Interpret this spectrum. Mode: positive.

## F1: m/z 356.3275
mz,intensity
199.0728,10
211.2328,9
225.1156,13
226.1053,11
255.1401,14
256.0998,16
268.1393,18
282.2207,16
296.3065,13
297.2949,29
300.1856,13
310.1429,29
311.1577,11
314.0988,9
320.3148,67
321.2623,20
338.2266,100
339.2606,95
Precursor loses C2H4O2 to 296.3065. Formula: undetermined. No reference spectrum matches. Observed at 6.8 min.

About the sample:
Organism: Homo sapiens
Acquired on: LTQ Velos ETD
Material: blood plasma
Clinical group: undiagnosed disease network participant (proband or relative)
Method: LC-MS/MS lipidomics positive mode
Data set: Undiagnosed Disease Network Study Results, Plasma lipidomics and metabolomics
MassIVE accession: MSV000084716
